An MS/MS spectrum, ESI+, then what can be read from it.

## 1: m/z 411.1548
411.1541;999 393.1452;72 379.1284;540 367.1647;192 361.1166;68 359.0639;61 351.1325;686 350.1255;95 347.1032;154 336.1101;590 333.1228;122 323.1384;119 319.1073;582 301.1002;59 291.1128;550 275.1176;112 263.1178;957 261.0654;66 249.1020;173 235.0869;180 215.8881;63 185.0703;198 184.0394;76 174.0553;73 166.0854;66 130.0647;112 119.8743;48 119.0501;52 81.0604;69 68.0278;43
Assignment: Ion C22H23N2O6+, likely [M+H]+ of C22H22N2O6; structure open. It comes off at 3.4 min.
Peaks:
119.0501: C8H7O+
130.0647: C9H8N+
166.0854: C9H12NO2+
174.0553: C10H8NO2+
184.0394: C11H6NO2+
185.0703: C11H9N2O+
235.0869: C15H11N2O+ (loss of C7H12O5)
249.1020: C16H13N2O+ (loss of C6H10O5)
261.0654: C16H9N2O2+ (loss of C6H14O4)
263.1178: C17H15N2O+ (loss of C5H8O5)
275.1176: C18H15N2O+ (loss of C4H8O5)
291.1128: C18H15N2O2+ (loss of C4H8O4)
319.1073: C19H15N2O3+ (loss of C3H8O3)
323.1384: C19H19N2O3+ (loss of C3H4O3)
333.1228: C20H17N2O3+ (loss of C2H6O3)
336.1101: C19H16N2O4+•
347.1032: C20H15N2O4+ (loss of C2H8O2)
351.1325: C20H19N2O4+ (loss of C2H4O2)
361.1166: C21H17N2O4+ (loss of CH6O2)
367.1647: C21H23N2O4+ (loss of CO2)
379.1284: C21H19N2O5+ (loss of CH4O)
393.1452: C22H21N2O5+ (loss of H2O)
411.1541: C22H23N2O6+ (precursor)

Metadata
Mass spectrometer: LTQ Orbitrap
Material: pure plant-isolated natural compound
Method: positive mode, LTQ Orbitrap
Run type: standard
Dataset: MSMS-Chooser-[PF017811-01]
